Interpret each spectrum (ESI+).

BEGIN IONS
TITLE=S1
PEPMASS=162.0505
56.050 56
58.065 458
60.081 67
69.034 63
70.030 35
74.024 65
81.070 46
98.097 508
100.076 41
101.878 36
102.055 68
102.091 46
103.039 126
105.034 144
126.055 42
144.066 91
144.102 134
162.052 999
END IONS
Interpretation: Low-mass fragments fit 103.039 C4H7O3+, 74.024 C2H4NO2+. The spectrum may be mixed. Retention time: 7.2 min. Collision energy 40.

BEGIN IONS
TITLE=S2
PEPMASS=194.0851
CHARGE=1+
58.066 22
59.050 17
71.073 33
72.077 48
72.081 315 C4H10N+
73.084 267
85.084 13
89.060 999 C4H9O2+
95.086 16
107.071 46 C4H11O3+ (loss of C3H5NS)
107.086 13
107.856 16
108.054 14
123.011 117 C3H7O3S+ (loss of C4H9N)
124.015 121
133.086 266 C6H13O3+ (loss of CH3NS)
135.044 46
136.048 92
148.085 17
149.024 30
149.059 16
149.098 13
151.097 49
153.055 25
163.041 24
163.076 19
177.113 24
END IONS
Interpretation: Ion formula probably C7H16NO3S+. Estimated probability 0.73. Retention time: 7.2 min. Collision energy 40.

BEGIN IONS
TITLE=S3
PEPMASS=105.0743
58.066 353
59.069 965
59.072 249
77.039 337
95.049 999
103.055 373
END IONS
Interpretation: Mass differences fit CH2O2 to 59.069. Retention time: 7.3 min. Collision energy 40.

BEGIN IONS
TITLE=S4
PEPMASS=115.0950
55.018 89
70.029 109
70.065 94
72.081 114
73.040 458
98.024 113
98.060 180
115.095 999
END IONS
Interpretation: Not annotated. The spectrum may be mixed. Retention time: 7.2 min. Collision energy 40.

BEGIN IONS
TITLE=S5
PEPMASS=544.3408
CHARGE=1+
86.097 541 C5H12N+
104.107 632 C5H14NO+
125.000 263 C2H6O4P+
131.843 175
180.867 160
184.074 999 C5H15NO4P+
304.207 291
304.238 190
544.339 394 C28H51NO7P+ precursor
END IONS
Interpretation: A weak lead: LPC 20:4, C28H50NO7P, [M+H]+. Estimated probability 0.60. Retention time: 7.2 min. Collision energy 40.

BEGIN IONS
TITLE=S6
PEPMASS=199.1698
55.055 117 C4H7+
57.070 59 C4H9+
60.081 49
67.054 66 C5H7+
69.070 999 C5H9+
71.049 48 C4H7O+
74.097 55
81.070 96 C6H9+
83.085 82 C6H11+
93.071 49 C7H9+
95.060 169
96.064 197
107.086 76 C8H11+ (loss of C4H12O2)
109.102 62 C8H13+ (loss of C4H10O2)
110.030 46
111.044 89
111.117 768 C8H15+ (loss of C4H8O2)
116.962 94
121.065 43
123.117 54 C9H15+ (loss of C3H8O2)
126.961 44
134.973 53
135.081 67
139.015 45
141.049 70
153.091 57
155.137 150
162.106 41
181.001 47
END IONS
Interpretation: Likely formula C12H22O2 ([M+H]+, ion C12H23O2+). Estimated probability 0.71. Retention time: 7.2 min. Collision energy 40.

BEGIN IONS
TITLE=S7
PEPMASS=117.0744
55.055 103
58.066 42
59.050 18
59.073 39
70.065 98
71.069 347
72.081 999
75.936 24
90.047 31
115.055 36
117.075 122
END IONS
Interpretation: Mass differences fit CH2O2 to 71.069. Low-mass fragments fit 55.055 C4H7+. Retention time: 7.2 min. Collision energy 40.

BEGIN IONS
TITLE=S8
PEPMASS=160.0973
60.081 9
72.081 11
73.084 7
85.089 6
86.032 5
96.081 10
100.076 297 C5H10NO+ (loss of C2H4O2)
114.092 48 C6H12NO+ (loss of CH2O2)
116.058 7
117.058 6
118.066 35
130.065 10
131.069 35
132.081 39
133.085 96
142.087 9
143.069 28
145.074 14
160.097 999 C7H14NO3+ precursor
END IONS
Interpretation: Ion formula probably C7H14NO3+. The call may need more than this one scan. Estimated probability 0.84. Retention time: 7.2 min. Collision energy 40.

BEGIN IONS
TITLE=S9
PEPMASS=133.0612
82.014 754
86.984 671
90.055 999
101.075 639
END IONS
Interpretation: Likely formula C4H8N2O3 ([M+H]+, ion C4H9N2O3+). Much of the strong signal is not assigned to this ion. Retention time: 7.2 min. Collision energy 40.

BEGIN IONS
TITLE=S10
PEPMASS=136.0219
71.980 8
109.011 69 C6H5S+ (loss of HCN)
136.022 999 C7H6NS+ precursor
END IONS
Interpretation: Ion formula C7H6NS+; adduct and structure open. A better scan would help confirm this. Estimated probability 0.90. Retention time: 7.2 min. Collision energy 40.

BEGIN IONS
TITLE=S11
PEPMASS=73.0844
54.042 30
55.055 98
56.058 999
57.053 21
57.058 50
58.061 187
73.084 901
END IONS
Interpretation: Ion formula C4H10N+; adduct and structure open. What was isolated is the M+1 isotope of that ion. Retention time: 7.2 min. Collision energy 40.

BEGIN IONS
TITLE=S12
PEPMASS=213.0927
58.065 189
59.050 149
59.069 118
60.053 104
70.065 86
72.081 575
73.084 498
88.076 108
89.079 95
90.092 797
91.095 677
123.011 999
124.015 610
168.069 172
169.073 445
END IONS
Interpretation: Not annotated. The spectrum may be mixed. Retention time: 7.2 min. Collision energy 40.

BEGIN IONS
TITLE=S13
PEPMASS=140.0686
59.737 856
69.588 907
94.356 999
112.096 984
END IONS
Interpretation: Ion formula C5H11NNaO2+; adduct and structure open. Another ion of the same compound would help confirm this. Retention time: 7.2 min. Collision energy 40.

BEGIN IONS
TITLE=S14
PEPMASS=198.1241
60.081 234 C3H10N+
67.055 16
68.050 35
69.070 26
74.928 39
86.060 62 C4H8NO+
86.097 33
95.061 999 C5H7N2+
103.068 16
103.076 16
104.071 20
106.066 28
109.102 19
114.056 18
115.954 91
124.075 18
128.071 20
133.965 84
139.016 42
152.083 35
152.107 67
154.134 409 C8H16N3+ (loss of CO2)
170.167 19
180.103 38
181.098 28
198.125 201 C9H16N3O2+ precursor
END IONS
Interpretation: [M+H]+ of C9H15N3O2; best candidate, uncertain: Hercynine, C[N+](C)(C)C(Cc1cnc[nH]1)C(=O)[O-]. Class: Carboxylic acids and derivatives. Estimated probability 0.68. Retention time: 7.2 min. Collision energy 40.
Structure candidates for C9H15N3O2 [M+H]+, most likely first: Hercynine, C[N+](C)(C)C(Cc1cnc[nH]1)C(=O)[O-] 0.68; not listed 0.32

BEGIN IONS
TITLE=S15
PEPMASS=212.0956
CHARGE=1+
58.066 192 C3H8N+
59.050 131 C3H7O+
70.065 43 C4H8N+
72.081 688 C4H10N+
86.096 53 C5H12N+
88.076 83 C4H10NO+
90.092 922 C4H12NO+
91.095 40
92.095 32
102.001 24
123.011 64 C3H7O3S+ (loss of C4H11NO)
124.014 24
125.007 999
130.122 26
168.070 22
170.064 420
171.012 24
END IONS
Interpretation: Likely formula C7H17NO4S ([M+H]+, ion C7H18NO4S+). Class: Organic sulfonic acids and derivatives. Estimated probability 0.74. Retention time: 7.2 min. Collision energy 40.
Structure candidates for C7H17NO4S [M+H]+, most likely first: C[N+](C)(CCO)CCCS(=O)(=O)[O-] 0.34; CCN(CCO)CCCS(=O)(=O)O (in silico) 0.04; not listed 0.62

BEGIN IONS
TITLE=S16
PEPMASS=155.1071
55.055 380 C4H7+
56.050 132
58.065 110
60.057 359
63.018 154
67.055 979 C5H7+ (loss of C4H8O2)
69.070 171 C5H9+ (loss of C4H6O2)
71.049 113 C4H7O+ (loss of C5H8O)
81.070 266 C6H9+ (loss of C3H6O2)
83.049 423 C5H7O+ (loss of C4H8O)
84.045 213
93.070 129 C7H9+ (loss of C2H6O2)
95.086 392 C7H11+ (loss of C2H4O2)
96.081 113
97.076 253
98.984 999
99.044 211 C5H7O2+ (loss of C4H8)
109.040 265
109.064 463
109.076 165
109.102 706 C8H13+ (loss of CH2O2)
110.084 145
111.044 306 C6H7O2+ (loss of C3H8)
112.039 226
112.076 740
113.060 395 C6H9O2+ (loss of C3H6)
114.092 392
119.086 111 C9H11+ (loss of 2 H2O)
126.104 105
127.075 253 C7H11O2+ (loss of C2H4)
137.046 120
137.060 114
137.096 174 C9H13O+ (loss of H2O)
137.108 196
138.049 243
155.106 179 C9H15O2+ precursor
END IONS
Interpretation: Ion formula C9H15O2+; adduct and structure open. Estimated probability 0.99. The spectrum may be mixed. Retention time: 7.2 min. Collision energy 40.

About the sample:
MS platform: Thermo Q Exactive HF-X Orbitrap
Study design: Mice were infected intraperitoneally with Escherichia coli and serum was collected 48 hours later to study changes in microbial metabolites. Infected mice are compared with uninfected controls by non-targeted metabolomics.
Run details: method: positive ion data-dependent MS/MS; run type: pooled QC; material: Blood (serum); chromatography: HILIC; SeQuant ZIC- pHILIC (150 x 2.1mm,5um)
Data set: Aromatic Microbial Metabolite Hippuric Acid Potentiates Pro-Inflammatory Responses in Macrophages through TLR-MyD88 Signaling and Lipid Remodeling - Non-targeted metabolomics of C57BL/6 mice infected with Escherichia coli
